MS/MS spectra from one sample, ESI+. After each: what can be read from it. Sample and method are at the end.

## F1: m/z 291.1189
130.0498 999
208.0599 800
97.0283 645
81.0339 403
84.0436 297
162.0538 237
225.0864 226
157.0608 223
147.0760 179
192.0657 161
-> Likely formula C11H18N2O7 ([M+H]+, ion C11H19N2O7+). (p = 0.74). Retention 12.9 min.
Structure candidates, most likely first: Chrysopine, NC(=O)CCC1NCC2(OCC(O)C(O)C2O)OC1=O as [M+H]+, p=0.25; NC(=O)CCC(NCC(=O)C(O)C(O)C(O)CO)C(=O)O as [M+H-H2O]+, p=0.21; something else, p=0.54
Peak formulas, by exact mass: 225.0864 C10H13N2O4+ (CH6O3 lost); 208.0599 C10H10NO4+ (CH9NO3 lost); 192.0657 C10H10NO3+ (CH9NO4 lost); 157.0608 C6H9N2O3+; 147.0760 C5H11N2O3+; 130.0498 C5H8NO3+; 97.0283 C5H5O2+; 84.0436 C4H6NO+; 81.0339 C5H5O+

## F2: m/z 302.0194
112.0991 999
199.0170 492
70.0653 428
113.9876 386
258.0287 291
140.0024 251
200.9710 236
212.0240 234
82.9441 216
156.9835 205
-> Precursor loses CO2 to 258.0287. By mass alone: 70.0653 C4H8N+. Often a marker: 70.0653 (proline immonium); isomers are possible. Retention 13.0 min.

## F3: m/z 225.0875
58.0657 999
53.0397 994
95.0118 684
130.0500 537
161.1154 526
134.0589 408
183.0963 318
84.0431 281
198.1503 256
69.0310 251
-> By mass alone: 130.0500 C5H8NO3+, 58.0657 C3H8N+. Retention 13.0 min.

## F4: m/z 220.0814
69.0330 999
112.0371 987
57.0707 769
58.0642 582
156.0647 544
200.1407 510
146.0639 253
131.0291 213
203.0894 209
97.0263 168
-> Tentative composition C8H14NO6+. (p = 0.70). Retention 13.0 min.
Peak formulas, by exact mass: 156.0647 C7H10NO3+ (CH2O2 + H2O lost); 69.0330 C4H5O+; 58.0642 C3H8N+; 57.0707 C4H9+

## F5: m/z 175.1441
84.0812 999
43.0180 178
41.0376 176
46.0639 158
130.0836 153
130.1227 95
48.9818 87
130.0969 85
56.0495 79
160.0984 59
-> Likely N6,N6-Dimethyllysine, CN(C)CCCCC(N)C(=O)O (C8H18N2O2, [M+H]+). A better scan would help confirm this. (p = 0.73). Retention 13.1 min.
Structure candidates for C8H18N2O2 [M+H]+, most likely first: N6,N6-Dimethyllysine, CN(C)CCCCC(N)C(=O)O, p=0.73; something else, p=0.27
Peak formulas, by exact mass: 130.1227 C7H16NO+ (CH3NO lost); 84.0812 C5H10N+ (C3H9NO2 lost); 56.0495 C3H6N+; 43.0180 C2H3O+; 41.0376 C3H5+

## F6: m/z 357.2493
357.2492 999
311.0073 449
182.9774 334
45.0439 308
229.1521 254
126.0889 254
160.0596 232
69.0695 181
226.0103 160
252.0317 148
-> By mass alone: 69.0695 C5H9+. Retention 13.1 min.

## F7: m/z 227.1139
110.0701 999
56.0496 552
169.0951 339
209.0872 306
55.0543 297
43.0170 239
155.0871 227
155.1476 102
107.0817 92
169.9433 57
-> Likely formula C9H14N4O3 ([M+H]+, ion C9H15N4O3+). Retention 13.2 min.

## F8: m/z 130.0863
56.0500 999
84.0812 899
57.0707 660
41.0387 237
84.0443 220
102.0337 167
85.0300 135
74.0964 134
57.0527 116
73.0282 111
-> The ion is C6H12NO2+. Likely class: Carboxylic acids and derivatives. A better scan would help confirm this. (p = 0.97). Retention 13.2 min.
Peak formulas, by exact mass: 84.0812 C5H10N+ (CH2O2 lost); 84.0443 C4H6NO+ (C2H6O lost); 74.0964 C4H12N+ (C2O2 lost); 73.0282 C3H5O2+ (C3H7N lost); 57.0707 C4H9+ (C2H3NO2 lost); 56.0500 C3H6N+ (C3H6O2 lost); 41.0387 C3H5+ (C3H7NO2 lost)

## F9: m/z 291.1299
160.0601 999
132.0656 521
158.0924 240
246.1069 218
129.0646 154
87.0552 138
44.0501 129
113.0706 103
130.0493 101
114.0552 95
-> Tentatively NC(=O)CN(CCN(CC(=O)O)CC(=O)O)CC(N)=O or a related isomer (C10H18N4O6, [M+H]+). Likely class: Carboxylic acids and derivatives. (p = 0.50). Retention 13.2 min.
Structure candidates for C10H18N4O6 [M+H]+, most likely first: NC(=O)CN(CCN(CC(=O)O)CC(=O)O)CC(N)=O, p=0.46; NC(=O)CN(CCN(CC(N)=O)CC(=O)O)CC(=O)O, p=0.15; NC(=O)CN(CCN(CNC=O)CC(=O)O)COC=O, p=0.04; something else, p=0.35
Peak formulas, by exact mass: 160.0601 C6H10NO4+; 158.0924 C6H12N3O2+; 132.0656 C5H10NO3+; 130.0493 C5H8NO3+; 114.0552 C5H8NO2+; 113.0706 C5H9N2O+; 87.0552 C3H7N2O+; 44.0501 C2H6N+

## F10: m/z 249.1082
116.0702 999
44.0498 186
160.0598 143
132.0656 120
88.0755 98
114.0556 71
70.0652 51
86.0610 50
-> Tentatively 2-[2-[bis(carboxymethyl)amino]ethyl-methylamino]acetic acid, CN(CCN(CC(=O)O)CC(=O)O)CC(=O)O or a related isomer (C9H16N2O6, [M+H]+). Likely class: Carboxylic acids and derivatives. (p = 0.51). Retention 13.3 min.
Structure candidates for C9H16N2O6 [M+H]+, most likely first: 2-[2-[bis(carboxymethyl)amino]ethyl-methylamino]acetic acid, CN(CCN(CC(=O)O)CC(=O)O)CC(=O)O, p=0.36; CC(NCCN(CC(=O)O)CC(=O)O)C(=O)O (in silico), p=0.06; something else, p=0.58
Peak formulas, by exact mass: 160.0598 C6H10NO4+ (C3H7NO2 lost); 132.0656 C5H10NO3+; 116.0702 C5H10NO2+; 114.0556 C5H8NO2+; 88.0755 C4H10NO+; 86.0610 C4H8NO+; 70.0652 C4H8N+; 44.0498 C2H6N+

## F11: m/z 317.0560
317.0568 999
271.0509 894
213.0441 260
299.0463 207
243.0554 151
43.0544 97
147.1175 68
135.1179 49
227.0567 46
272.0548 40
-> Ranked ion formulas (unconfirmed): C15H10FN2O5+ (score 0.68, explains 76%); C13H14N2NaO4S+ (score 0.15, explains 73%). If right, neutral C15H9FN2O5, [M+H]+. If C15H10FN2O5+: peaks explained: 299.0463 C15H8FN2O4+, 271.0509 C14H8FN2O3+, 243.0554 C13H8FN2O2+. Precursor loses H2O to 299.0463, CH2O2 to 271.0509, C2H2O3 to 243.0554. Retention 13.4 min.

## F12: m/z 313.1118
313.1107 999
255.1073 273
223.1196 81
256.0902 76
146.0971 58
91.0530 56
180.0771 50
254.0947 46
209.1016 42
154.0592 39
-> Likely formula C10H18N4O6 ([M+Na]+, ion C10H18N4NaO6+). Likely class: Carboxylic acids and derivatives. (p = 0.76). Retention 13.4 min.
Peak formulas, by exact mass: 313.1107 C10H18N4NaO6+ precursor; 256.0902 C8H15N3NaO5+ (C2H3NO lost); 180.0771 C8H10N3O2+; 154.0592 C4H9N3NaO2+

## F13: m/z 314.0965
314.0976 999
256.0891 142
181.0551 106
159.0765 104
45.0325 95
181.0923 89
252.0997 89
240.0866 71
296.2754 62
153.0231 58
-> By mass alone: 159.0765 C6H11N2O3+. Retention 13.4 min.

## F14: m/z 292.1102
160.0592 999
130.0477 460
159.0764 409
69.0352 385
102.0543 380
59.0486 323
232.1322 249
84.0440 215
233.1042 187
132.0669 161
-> By mass alone: 102.0543 C4H8NO2+, 84.0440 C4H6NO+, 59.0486 C3H7O+. Often a marker: 84.0440 (glutamate or glutamine fragment); isomers are possible. Retention 13.4 min.

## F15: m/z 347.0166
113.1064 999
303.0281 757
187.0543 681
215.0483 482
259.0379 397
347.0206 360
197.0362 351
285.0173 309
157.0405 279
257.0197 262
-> Precursor loses CO2 to 303.0281. By mass alone: 113.1064 C6H13N2+. Retention 13.5 min.

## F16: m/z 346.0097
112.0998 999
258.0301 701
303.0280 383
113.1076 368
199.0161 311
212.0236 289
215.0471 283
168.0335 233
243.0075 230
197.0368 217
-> By mass alone: 113.1076 C6H13N2+. Retention 13.5 min.

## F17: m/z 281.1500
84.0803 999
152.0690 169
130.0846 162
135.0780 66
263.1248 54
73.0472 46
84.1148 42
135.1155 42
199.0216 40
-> Tentative composition C14H21N2O4+. This spectrum alone may not be enough to confirm it. (p = 0.61). Retention 13.6 min.
Structure candidates for C14H20N2O4 [M+H]+, most likely first: 3-methyl-2-(2-pyridin-3-yloxypropanoylamino)pentanoic acid, CCC(C)C(NC(=O)C(C)Oc1cccnc1)C(=O)O, p=0.11; something else, p=0.89
Peak formulas, by exact mass: 84.0803 C5H10N+

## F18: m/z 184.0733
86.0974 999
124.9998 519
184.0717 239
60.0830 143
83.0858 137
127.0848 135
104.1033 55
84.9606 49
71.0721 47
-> Tentative composition C5H15NO4P+. This spectrum alone may not be enough to confirm it. (p = 0.81). Retention 13.6 min.
Peak formulas, by exact mass: 184.0717 C5H15NO4P+ precursor; 124.9998 C2H6O4P+ (C3H9N lost); 86.0974 C5H12N+ (H3PO4 lost)

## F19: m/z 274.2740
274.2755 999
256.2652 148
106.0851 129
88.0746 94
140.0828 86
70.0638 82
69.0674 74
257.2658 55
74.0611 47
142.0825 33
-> The ion is C16H36NO2+. Retention 13.6 min.

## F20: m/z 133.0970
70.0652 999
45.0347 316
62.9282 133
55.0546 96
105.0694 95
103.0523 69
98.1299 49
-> The ion is C5H13N2O2+. Likely class: Carboxylic acids and derivatives. A better scan would help confirm this. (p = 0.92). Retention 13.6 min.
Structure candidates for C5H12N2O2 [M+H]+, most likely first: Ornithine, NCCCC(N)C(=O)O, p=0.13; 2-(2-aminoethylamino)propanoic acid, CC(NCCN)C(=O)O, p=0.11; 2-(1-aminoethylamino)propanoic acid, CC(N)NC(C)C(=O)O, p=0.07; something else, p=0.69
Peak formulas, by exact mass: 70.0652 C4H8N+ (CH5NO2 lost); 55.0546 C4H7+ (CH6N2O2 lost)

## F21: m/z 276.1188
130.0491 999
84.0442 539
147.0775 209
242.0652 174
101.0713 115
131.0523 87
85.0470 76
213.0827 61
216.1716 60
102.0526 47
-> Tentative composition C10H18N3O6+. This spectrum alone may not be enough to confirm it. (p = 0.54). Retention 13.7 min.
Peak formulas, by exact mass: 130.0491 C5H8NO3+; 101.0713 C4H9N2O+; 84.0442 C4H6NO+

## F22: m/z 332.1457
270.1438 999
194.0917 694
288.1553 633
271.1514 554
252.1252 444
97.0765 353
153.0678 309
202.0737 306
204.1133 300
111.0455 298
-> Ranked ion formulas (unconfirmed): C13H22N3O7+ (score 0.45, explains 73%). Precursor loses CO2 to 288.1553. By mass alone: 97.0765 C5H9N2+. Retention 13.7 min.

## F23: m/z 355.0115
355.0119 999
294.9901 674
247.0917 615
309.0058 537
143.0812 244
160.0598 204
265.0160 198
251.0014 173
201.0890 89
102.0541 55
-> Precursor loses CH2O2 to 309.0058, C2H4O2 to 294.9901. By mass alone: 143.0812 C6H11N2O2+, 102.0541 C4H8NO2+. Retention 13.8 min.

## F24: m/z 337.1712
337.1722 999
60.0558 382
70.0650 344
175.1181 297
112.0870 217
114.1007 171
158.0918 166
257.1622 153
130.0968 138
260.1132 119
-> Ranked ion formulas (unconfirmed): C12H25N4O7+ (score 0.68, explains 77%). If right, neutral C12H24N4O7, [M+H]+. If C12H25N4O7+: assigned ions: 260.1132 C11H18NO6+, 175.1181 C6H15N4O2+, 158.0918 C6H12N3O2+, 130.0968 C5H12N3O+, 112.0870 C5H10N3+, 70.0650 C4H8N+. Precursor loses C6H10O5 to 175.1181. Retention 13.9 min.

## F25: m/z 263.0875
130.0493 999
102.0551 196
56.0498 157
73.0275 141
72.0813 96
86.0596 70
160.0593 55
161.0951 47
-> Likely formula C9H14N2O7 ([M+H]+, ion C9H15N2O7+). A better scan would help confirm this. (p = 0.91). Retention 13.9 min.
Structure candidates for C9H14N2O7 [M+H]+, most likely first: O=CN(CCN(CC(=O)O)CC(=O)O)CC(=O)O (in silico), p=0.19; something else, p=0.81
Peak formulas, by exact mass: 130.0493 C5H8NO3+; 102.0551 C4H8NO2+; 86.0596 C4H8NO+; 73.0275 C3H5O2+; 72.0813 C4H10N+; 56.0498 C3H6N+

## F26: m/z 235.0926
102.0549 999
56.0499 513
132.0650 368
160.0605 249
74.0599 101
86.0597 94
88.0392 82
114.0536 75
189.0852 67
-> Likely Ethylenediaminetriacetic acid, O=C(O)CNCCN(CC(=O)O)CC(=O)O (C8H14N2O6, [M+H]+). Likely class: Carboxylic acids and derivatives. (p = 0.71). Retention 14.1 min.
Structure candidates for C8H14N2O6 [M+H]+, most likely first: Ethylenediaminetriacetic acid, O=C(O)CNCCN(CC(=O)O)CC(=O)O, p=0.71; something else, p=0.29
Peak formulas, by exact mass: 160.0605 C6H10NO4+ (*CCN(CC(=O)O)CC(=O)O); 132.0650 C5H10NO3+; 102.0549 C4H8NO2+ (*CCNCC(=O)O); 88.0392 C3H6NO2+; 86.0597 C4H8NO+; 74.0599 C3H8NO+; 56.0499 C3H6N+

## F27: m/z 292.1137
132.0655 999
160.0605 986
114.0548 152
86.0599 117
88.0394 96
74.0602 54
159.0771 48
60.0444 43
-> Tentatively NC(=O)CN(CCN(CC(=O)O)CC(=O)O)CC(=O)O (C10H17N3O7, [M+H]+). Likely class: Carboxylic acids and derivatives. (p = 0.69). Retention 14.2 min.
Structure candidates for C10H17N3O7 [M+H]+, most likely first: NC(=O)CN(CCN(CC(=O)O)CC(=O)O)CC(=O)O, p=0.69; something else, p=0.31
Peak formulas, by exact mass: 160.0605 C6H10NO4+; 159.0771 C6H11N2O3+; 132.0655 C5H10NO3+; 114.0548 C5H8NO2+; 88.0394 C3H6NO2+; 86.0599 C4H8NO+; 74.0602 C3H8NO+; 60.0444 C2H6NO+

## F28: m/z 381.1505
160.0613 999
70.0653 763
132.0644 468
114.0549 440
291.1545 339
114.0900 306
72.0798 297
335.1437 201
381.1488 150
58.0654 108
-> Tentatively EGTA, O=C(O)CN(CCOCCOCCN(CC(=O)O)CC(=O)O)CC(=O)O (C14H24N2O10, [M+H]+). Likely class: Carboxylic acids and derivatives. (p = 0.53). Retention 14.2 min.
Structure candidates for C14H24N2O10 [M+H]+, most likely first: EGTA, O=C(O)CN(CCOCCOCCN(CC(=O)O)CC(=O)O)CC(=O)O, p=0.53; CCN(CC(=O)O)C(OCCOC(C(=O)O)N(CC)CC(=O)O)C(=O)O, p=0.05; CC(OCCN(CC(=O)O)CC(=O)O)OCCN(CC(=O)O)CC(=O)O, p=0.05; C=C(OO)N(CCOCCOCCN(CC(=O)O)CC(=O)O)C(=C)OO, p=0.03; O=C(O)CN(CCN(CC(=O)OCCO)CC(=O)OCCO)CC(=O)O, p=0.03; something else, p=0.31
Peak formulas, by exact mass: 381.1488 C14H25N2O10+ precursor; 335.1437 C13H23N2O8+ (CH2O2 lost); 291.1545 C12H23N2O6+ (C2H2O4 lost); 160.0613 C6H10NO4+; 114.0549 C5H8NO2+; 72.0798 C4H10N+; 70.0653 C4H8N+; 58.0654 C3H8N+

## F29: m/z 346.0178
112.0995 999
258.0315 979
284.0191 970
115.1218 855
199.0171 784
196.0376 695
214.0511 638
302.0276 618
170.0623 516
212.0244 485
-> Likely metal adduct ion. (p = 0.54). Retention 14.3 min.

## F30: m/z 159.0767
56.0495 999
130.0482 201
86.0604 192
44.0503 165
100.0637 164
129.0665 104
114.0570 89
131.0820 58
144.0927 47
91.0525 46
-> Likely formula C6H10N2O3 ([M+H]+, ion C6H11N2O3+). Likely class: Carboxylic acids and derivatives. (p = 0.80). Retention 14.3 min.
Peak formulas, by exact mass: 131.0820 C5H11N2O2+ (CO lost); 129.0665 C5H9N2O2+ (CH2O lost); 86.0604 C4H8NO+ (C2H3NO2 lost); 56.0495 C3H6N+; 44.0503 C2H6N+

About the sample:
Organism: Homo sapiens
MS platform: 6545 Q-TOF LC/MS
Dose: 2 uL injection
Data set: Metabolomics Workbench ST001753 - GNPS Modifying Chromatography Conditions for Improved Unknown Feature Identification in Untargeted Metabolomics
